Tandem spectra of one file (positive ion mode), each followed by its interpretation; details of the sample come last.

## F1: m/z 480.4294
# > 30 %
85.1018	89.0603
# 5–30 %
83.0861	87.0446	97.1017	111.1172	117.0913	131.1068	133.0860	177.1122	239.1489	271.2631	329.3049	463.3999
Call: [M+NH4]+ of C26H54O6; a weak lead is 2-[2-[2-[2-(2-hexadecoxyethoxy)ethoxy]ethoxy]ethoxy]ethanol, CCCCCCCCCCCCCCCCOCCOCCOCCOCCOCCO or something close to it. Class: Organooxygen compounds. Confidence 0.52. Retention time: 6.7 min.
Chance of each structure for C26H54O6 [M+NH4]+: 2-[2-[2-[2-(2-hexadecoxyethoxy)ethoxy]ethoxy]ethoxy]ethanol, CCCCCCCCCCCCCCCCOCCOCCOCCOCCOCCO 34%; not listed 66%
Assigned peaks: 463.3999: C26H55O6+ (NH3 lost); 239.1489: C10H23O6+; 131.1068: C7H15O2+; 117.0913: C6H13O2+; 111.1172: C8H15+; 97.1017: C7H13+; 87.0446: C4H7O2+; 85.1018: C6H13+; 83.0861: C6H11+

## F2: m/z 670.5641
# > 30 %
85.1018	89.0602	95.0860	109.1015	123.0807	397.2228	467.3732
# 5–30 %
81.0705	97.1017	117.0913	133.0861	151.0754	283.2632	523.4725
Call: Tentative composition C39H76NO7+. Retention time: 6.7 min.
Assigned peaks: 523.4725: C33H63O4+ (C6H13NO3 lost); 467.3732: C28H51O5+; 283.2632: C18H35O2+; 151.0754: C9H11O2+; 123.0807: C8H11O+; 117.0913: C6H13O2+; 109.1015: C8H13+; 97.1017: C7H13+; 95.0860: C7H11+; 85.1018: C6H13+; 81.0705: C6H9+

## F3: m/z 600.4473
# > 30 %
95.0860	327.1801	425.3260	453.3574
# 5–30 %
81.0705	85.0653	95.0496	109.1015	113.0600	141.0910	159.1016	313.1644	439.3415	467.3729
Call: Tentative composition C33H62NO8+. Retention time: 6.7 min.
Assigned peaks: 467.3729: C28H51O5+ (C5H11NO3 lost); 453.3574: C27H49O5+ (C6H13NO3 lost); 439.3415: C26H47O5+ (C7H15NO3 lost); 425.3260: C25H45O5+ (C8H17NO3 lost); 327.1801: C17H27O6+; 313.1644: C16H25O6+; 159.1016: C8H15O3+; 141.0910: C8H13O2+; 113.0600: C6H9O2+; 109.1015: C8H13+; 95.0860: C7H11+; 95.0496: C6H7O+; 85.0653: C5H9O+; 81.0705: C6H9+

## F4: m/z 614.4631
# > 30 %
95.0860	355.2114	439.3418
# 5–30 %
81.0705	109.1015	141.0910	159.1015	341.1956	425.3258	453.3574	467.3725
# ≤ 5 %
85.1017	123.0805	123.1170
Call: Tentative composition C34H64NO8+. Retention time: 6.7 min.
Assigned peaks: 467.3725: C28H51O5+ (C6H13NO3 lost); 453.3574: C27H49O5+ (C7H15NO3 lost); 439.3418: C26H47O5+ (C8H17NO3 lost); 425.3258: C25H45O5+ (C9H19NO3 lost); 355.2114: C19H31O6+; 341.1956: C18H29O6+; 159.1015: C8H15O3+; 141.0910: C8H13O2+; 123.1170: C9H15+; 123.0805: C8H11O+; 109.1015: C8H13+; 95.0860: C7H11+; 85.1017: C6H13+; 81.0705: C6H9+

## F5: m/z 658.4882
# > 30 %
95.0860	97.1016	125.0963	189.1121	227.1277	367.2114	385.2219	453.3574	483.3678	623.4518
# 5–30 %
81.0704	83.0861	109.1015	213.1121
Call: Tentative composition C36H68NO9+. Retention time: 6.7 min.
Assigned peaks: 623.4518: C36H63O8+ (H2O + NH3 lost); 483.3678: C28H51O6+ (C8H17NO3 lost); 453.3574: C27H49O5+; 385.2219: C20H33O7+; 227.1277: C12H19O4+; 213.1121: C11H17O4+; 189.1121: C9H17O4+; 125.0963: C8H13O+; 109.1015: C8H13+; 97.1016: C7H13+; 95.0860: C7H11+; 83.0861: C6H11+; 81.0704: C6H9+

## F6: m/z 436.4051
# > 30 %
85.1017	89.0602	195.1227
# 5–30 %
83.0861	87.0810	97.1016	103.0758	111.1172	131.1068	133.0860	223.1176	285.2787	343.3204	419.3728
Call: Fragments with one fitting formula: 111.1172 C8H15+, 97.1016 C7H13+, 89.0602 C4H9O2+, 87.0810 C5H11O+, 85.1017 C6H13+, 83.0861 C6H11+. Often a marker: 89.0602 (polyethylene glycol unit); isomers are possible. Formula: undetermined. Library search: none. Retention time: 6.7 min.

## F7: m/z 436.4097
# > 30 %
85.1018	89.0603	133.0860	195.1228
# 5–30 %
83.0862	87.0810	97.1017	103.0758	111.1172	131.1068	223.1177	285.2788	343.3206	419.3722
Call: Fragments with one fitting formula: 111.1172 C8H15+, 97.1017 C7H13+, 89.0603 C4H9O2+, 87.0810 C5H11O+, 85.1018 C6H13+, 83.0862 C6H11+. Often a marker: 89.0603 (polyethylene glycol unit); isomers are possible. Formula: undetermined. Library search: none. Retention time: 6.7 min.

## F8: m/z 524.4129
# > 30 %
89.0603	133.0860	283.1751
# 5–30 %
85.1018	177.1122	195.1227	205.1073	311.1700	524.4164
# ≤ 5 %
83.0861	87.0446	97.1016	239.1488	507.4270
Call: Likely formula C27H54O8 ([M+NH4]+, ion C27H58NO8+). Confidence 0.73. Retention time: 6.7 min.
Assigned peaks: 524.4164: C27H58NO8+ precursor; 311.1700: C13H27O8+; 283.1751: C12H27O7+; 239.1488: C10H23O6+; 205.1073: C9H17O5+; 195.1227: C8H19O5+; 85.1018: C6H13+

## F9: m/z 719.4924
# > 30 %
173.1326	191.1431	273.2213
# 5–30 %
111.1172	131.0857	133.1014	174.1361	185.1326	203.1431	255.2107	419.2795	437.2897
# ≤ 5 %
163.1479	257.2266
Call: Fragments with one fitting formula: 173.1326 C13H17+, 133.1014 C10H13+, 131.0857 C10H11+, 111.1172 C8H15+. Formula: undetermined. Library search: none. Retention time: 6.7 min.

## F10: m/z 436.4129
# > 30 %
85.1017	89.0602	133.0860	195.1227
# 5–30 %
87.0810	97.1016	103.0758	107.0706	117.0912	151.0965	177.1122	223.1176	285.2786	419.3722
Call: Fragments with one fitting formula: 107.0706 C4H11O3+, 97.1016 C7H13+, 89.0602 C4H9O2+, 87.0810 C5H11O+, 85.1017 C6H13+. Often a marker: 89.0602 (polyethylene glycol unit); isomers are possible. Formula: undetermined. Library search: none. Retention time: 6.7 min.

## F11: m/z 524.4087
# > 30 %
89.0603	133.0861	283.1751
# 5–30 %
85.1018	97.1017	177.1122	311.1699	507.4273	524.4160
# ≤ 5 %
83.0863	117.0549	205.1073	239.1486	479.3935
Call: Fragments with one fitting formula: 97.1017 C7H13+, 89.0603 C4H9O2+, 85.1018 C6H13+. Often a marker: 89.0603 (polyethylene glycol unit); isomers are possible. Formula: undetermined. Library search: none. Retention time: 6.7 min.

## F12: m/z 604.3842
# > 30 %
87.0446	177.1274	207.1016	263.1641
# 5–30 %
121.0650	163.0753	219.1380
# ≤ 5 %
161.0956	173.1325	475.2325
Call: [M+NH4]+ of C34H50O8, probably Cc1cc(CCC(=O)OCCOCCOCCOC(=O)CCc2cc(C)c(O)c(C(C)(C)C)c2)cc(C(C)(C)C)c1O. Confidence 0.85. Retention time: 6.7 min.
Chance of each structure for C34H50O8 [M+NH4]+: Cc1cc(CCC(=O)OCCOCCOCCOC(=O)CCc2cc(C)c(O)c(C(C)(C)C)c2)cc(C(C)(C)C)c1O 85%; not listed 15%
Assigned peaks: 263.1641: C16H23O3+ from *CCOC(=O)CCc1cc(C)c(O)c(C(C)(C)C)c1; 219.1380: C14H19O2+ from *C(=O)CCc1cc(C)c(O)c(C(C)(C)C)c1; 207.1016: C12H15O3+; 177.1274: C12H17O+ from *Cc1cc(C)c(O)c(C(C)(C)C)c1; 163.0753: C10H11O2+; 121.0650: C8H9O+; 87.0446: C4H7O2+

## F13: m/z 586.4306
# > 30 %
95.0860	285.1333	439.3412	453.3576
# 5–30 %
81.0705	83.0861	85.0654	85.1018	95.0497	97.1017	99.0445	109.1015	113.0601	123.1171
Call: Tentative composition C32H60NO8+. Retention time: 6.8 min.
Assigned peaks: 453.3576: C27H49O5+ (C5H11NO3 lost); 439.3412: C26H47O5+ (C6H13NO3 lost); 285.1333: C14H21O6+; 123.1171: C9H15+; 113.0601: C6H9O2+; 109.1015: C8H13+; 99.0445: C5H7O2+; 97.1017: C7H13+; 95.0860: C7H11+; 95.0497: C6H7O+; 85.1018: C6H13+; 85.0654: C5H9O+; 83.0861: C6H11+; 81.0705: C6H9+

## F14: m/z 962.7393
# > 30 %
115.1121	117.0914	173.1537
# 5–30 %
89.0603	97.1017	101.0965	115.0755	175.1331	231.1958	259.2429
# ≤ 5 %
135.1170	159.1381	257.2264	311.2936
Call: Tentative composition C49H104NO16+. Confidence 0.50. Retention time: 6.8 min.
Chance of each structure for C49H100O16 [M+NH4]+: CCCCOCC(C)OCC(C)OCC(C)OCC(C)OCC(C)OCC(C)OCC(C)OCC(C)OCC(C)OCC(C)OCC(C)OCC(C)OCC(C)OCC(C)OCC(C)O (in silico) 13%; not listed 87%
Assigned peaks: 259.2429: C19H31+; 257.2264: C19H29+; 231.1958: C13H27O3+; 175.1331: C9H19O3+; 173.1537: C10H21O2+; 159.1381: C9H19O2+; 135.1170: C10H15+; 117.0914: C6H13O2+; 115.1121: C7H15O+; 115.0755: C6H11O2+; 101.0965: C6H13O+; 97.1017: C7H13+; 89.0603: C4H9O2+

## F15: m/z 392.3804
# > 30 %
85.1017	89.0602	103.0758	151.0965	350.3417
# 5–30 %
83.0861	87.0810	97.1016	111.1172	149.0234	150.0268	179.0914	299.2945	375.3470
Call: Fragments with one fitting formula: 111.1172 C8H15+, 97.1016 C7H13+, 89.0602 C4H9O2+, 87.0810 C5H11O+, 85.1017 C6H13+, 83.0861 C6H11+. Often a marker: 89.0602 (polyethylene glycol unit); isomers are possible. Formula: undetermined. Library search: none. Retention time: 6.8 min.

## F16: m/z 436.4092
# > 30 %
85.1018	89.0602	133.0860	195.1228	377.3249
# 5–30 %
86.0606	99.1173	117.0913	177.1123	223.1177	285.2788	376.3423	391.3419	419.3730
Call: Fragments with one fitting formula: 99.1173 C7H15+, 89.0602 C4H9O2+, 86.0606 C4H8NO+, 85.1018 C6H13+. Often a marker: 89.0602 (polyethylene glycol unit); isomers are possible. Formula: undetermined. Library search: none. Retention time: 6.8 min.

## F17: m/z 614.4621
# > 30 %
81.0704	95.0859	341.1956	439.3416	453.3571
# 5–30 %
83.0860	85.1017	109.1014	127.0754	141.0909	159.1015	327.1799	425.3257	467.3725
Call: Tentative composition C34H64NO8+. Retention time: 6.8 min.
Assigned peaks: 467.3725: C28H51O5+ (C6H13NO3 lost); 453.3571: C27H49O5+ (C7H15NO3 lost); 439.3416: C26H47O5+ (C8H17NO3 lost); 425.3257: C25H45O5+ (C9H19NO3 lost); 341.1956: C18H29O6+; 327.1799: C17H27O6+; 159.1015: C8H15O3+; 141.0909: C8H13O2+; 127.0754: C7H11O2+; 109.1014: C8H13+; 95.0859: C7H11+; 85.1017: C6H13+; 83.0860: C6H11+; 81.0704: C6H9+

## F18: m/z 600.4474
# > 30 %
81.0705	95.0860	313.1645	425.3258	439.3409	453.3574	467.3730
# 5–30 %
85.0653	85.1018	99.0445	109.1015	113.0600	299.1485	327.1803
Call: Tentative formulas, best first: C33H62NO8+, score 0.71. If C33H62NO8+: fragment formulas: 467.3730 C28H51O5+, 453.3574 C27H49O5+, 439.3409 C26H47O5+, 425.3258 C25H45O5+, 327.1803 C17H27O6+, 313.1645 C16H25O6+, 299.1485 C15H23O6+, 113.0600 C6H9O2+, 109.1015 C8H13+, 99.0445 C5H7O2+, 95.0860 C7H11+, 85.1018 C6H13+, 85.0653 C5H9O+, 81.0705 C6H9+. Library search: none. Retention time: 6.8 min.

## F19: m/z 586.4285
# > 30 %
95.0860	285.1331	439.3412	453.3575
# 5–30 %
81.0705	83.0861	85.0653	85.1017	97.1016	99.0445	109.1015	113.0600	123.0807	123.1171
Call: Tentative composition C32H60NO8+. Retention time: 6.8 min.
Assigned peaks: 453.3575: C27H49O5+ (C5H11NO3 lost); 439.3412: C26H47O5+ (C6H13NO3 lost); 285.1331: C14H21O6+; 123.1171: C9H15+; 123.0807: C8H11O+; 113.0600: C6H9O2+; 109.1015: C8H13+; 99.0445: C5H7O2+; 97.1016: C7H13+; 95.0860: C7H11+; 85.1017: C6H13+; 85.0653: C5H9O+; 83.0861: C6H11+; 81.0705: C6H9+

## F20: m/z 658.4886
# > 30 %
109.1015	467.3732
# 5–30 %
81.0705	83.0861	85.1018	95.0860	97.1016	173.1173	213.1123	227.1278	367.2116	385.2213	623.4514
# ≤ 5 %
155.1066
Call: Tentative composition C36H68NO9+. Retention time: 6.8 min.
Assigned peaks: 623.4514: C36H63O8+ (H2O + NH3 lost); 467.3732: C28H51O5+ (C8H17NO4 lost); 385.2213: C20H33O7+; 227.1278: C12H19O4+; 213.1123: C11H17O4+; 173.1173: C9H17O3+; 155.1066: C9H15O2+; 109.1015: C8H13+; 97.1016: C7H13+; 95.0860: C7H11+; 85.1018: C6H13+; 83.0861: C6H11+; 81.0705: C6H9+

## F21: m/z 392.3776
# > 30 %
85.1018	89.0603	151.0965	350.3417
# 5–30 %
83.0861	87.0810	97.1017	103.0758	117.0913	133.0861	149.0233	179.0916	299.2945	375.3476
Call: Fragments with one fitting formula: 97.1017 C7H13+, 89.0603 C4H9O2+, 87.0810 C5H11O+, 85.1018 C6H13+, 83.0861 C6H11+. Often a marker: 89.0603 (polyethylene glycol unit); isomers are possible. Formula: undetermined. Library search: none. Retention time: 6.8 min.

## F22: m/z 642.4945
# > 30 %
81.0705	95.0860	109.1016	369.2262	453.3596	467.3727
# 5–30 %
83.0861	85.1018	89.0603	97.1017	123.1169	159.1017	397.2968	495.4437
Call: Tentative composition C36H68NO8+. Confidence 0.66. Retention time: 6.8 min.
Assigned peaks: 495.4437: C31H59O4+ (C5H9NO4 lost); 467.3727: C28H51O5+ (C8H17NO3 lost); 453.3596: C27H49O5+ (C9H19NO3 lost); 397.2968: C23H41O5+; 159.1017: C8H15O3+; 123.1169: C9H15+; 109.1016: C8H13+; 97.1017: C7H13+; 95.0860: C7H11+; 85.1018: C6H13+; 83.0861: C6H11+; 81.0705: C6H9+

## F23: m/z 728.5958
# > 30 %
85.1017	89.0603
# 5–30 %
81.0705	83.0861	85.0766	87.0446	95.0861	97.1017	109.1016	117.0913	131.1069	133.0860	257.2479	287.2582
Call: Fragments with one fitting formula: 109.1016 C8H13+, 97.1017 C7H13+, 95.0861 C7H11+, 89.0603 C4H9O2+, 87.0446 C4H7O2+, 85.1017 C6H13+, 85.0766 C4H9N2+, 83.0861 C6H11+, 81.0705 C6H9+. Often a marker: 89.0603 (polyethylene glycol unit); isomers are possible. Formula: undetermined. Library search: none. Retention time: 6.8 min.

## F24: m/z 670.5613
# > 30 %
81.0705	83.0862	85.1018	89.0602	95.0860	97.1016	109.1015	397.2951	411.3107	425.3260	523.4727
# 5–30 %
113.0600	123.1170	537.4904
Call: Tentative composition C39H76NO7+. Retention time: 6.8 min.
Assigned peaks: 537.4904: C34H65O4+ (C5H11NO3 lost); 523.4727: C33H63O4+ (C6H13NO3 lost); 425.3260: C25H45O5+; 411.3107: C24H43O5+; 397.2951: C23H41O5+; 123.1170: C9H15+; 113.0600: C6H9O2+; 109.1015: C8H13+; 97.1016: C7H13+; 95.0860: C7H11+; 85.1018: C6H13+; 83.0862: C6H11+; 81.0705: C6H9+

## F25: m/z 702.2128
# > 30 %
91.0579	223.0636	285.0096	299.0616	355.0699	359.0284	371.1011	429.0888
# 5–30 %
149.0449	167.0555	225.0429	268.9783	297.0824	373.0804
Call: Likely siloxane background ion. Confidence 0.95. Retention time: 6.8 min.

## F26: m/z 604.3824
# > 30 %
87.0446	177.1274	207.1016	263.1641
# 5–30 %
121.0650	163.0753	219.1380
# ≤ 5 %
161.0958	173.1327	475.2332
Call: [M+NH4]+ of C34H50O8, probably Cc1cc(CCC(=O)OCCOCCOCCOC(=O)CCc2cc(C)c(O)c(C(C)(C)C)c2)cc(C(C)(C)C)c1O. Class: Benzene and substituted derivatives. Confidence 0.85. Retention time: 6.8 min.
Chance of each structure for C34H50O8 [M+NH4]+: Cc1cc(CCC(=O)OCCOCCOCCOC(=O)CCc2cc(C)c(O)c(C(C)(C)C)c2)cc(C(C)(C)C)c1O 85%; not listed 15%
Assigned peaks: 263.1641: C16H23O3+ from *CCOC(=O)CCc1cc(C)c(O)c(C(C)(C)C)c1; 219.1380: C14H19O2+ from *C(=O)CCc1cc(C)c(O)c(C(C)(C)C)c1; 207.1016: C12H15O3+; 177.1274: C12H17O+ from *Cc1cc(C)c(O)c(C(C)(C)C)c1; 163.0753: C10H11O2+; 121.0650: C8H9O+; 87.0446: C4H7O2+

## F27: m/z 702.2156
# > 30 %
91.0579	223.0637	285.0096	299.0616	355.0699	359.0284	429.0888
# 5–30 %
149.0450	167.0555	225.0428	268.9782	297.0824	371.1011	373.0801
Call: Likely siloxane background ion. Confidence 0.95. Retention time: 6.8 min.

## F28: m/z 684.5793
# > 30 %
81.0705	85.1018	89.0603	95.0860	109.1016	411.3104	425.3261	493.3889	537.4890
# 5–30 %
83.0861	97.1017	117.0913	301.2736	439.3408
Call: Fragments with one fitting formula: 109.1016 C8H13+, 97.1017 C7H13+, 95.0860 C7H11+, 89.0603 C4H9O2+, 85.1018 C6H13+, 83.0861 C6H11+, 81.0705 C6H9+. Often a marker: 89.0603 (polyethylene glycol unit); isomers are possible. Formula: undetermined. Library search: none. Retention time: 6.8 min.

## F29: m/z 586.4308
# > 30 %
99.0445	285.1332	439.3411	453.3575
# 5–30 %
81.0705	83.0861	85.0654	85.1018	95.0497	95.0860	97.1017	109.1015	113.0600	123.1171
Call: Tentative composition C32H60NO8+. Confidence 0.68. Retention time: 6.8 min.
Assigned peaks: 453.3575: C27H49O5+ (C5H11NO3 lost); 439.3411: C26H47O5+ (C6H13NO3 lost); 285.1332: C14H21O6+; 123.1171: C9H15+; 113.0600: C6H9O2+; 109.1015: C8H13+; 99.0445: C5H7O2+; 97.1017: C7H13+; 95.0860: C7H11+; 95.0497: C6H7O+; 85.1018: C6H13+; 85.0654: C5H9O+; 83.0861: C6H11+; 81.0705: C6H9+

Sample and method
MS platform: Q Exactive
Run type: blank
Data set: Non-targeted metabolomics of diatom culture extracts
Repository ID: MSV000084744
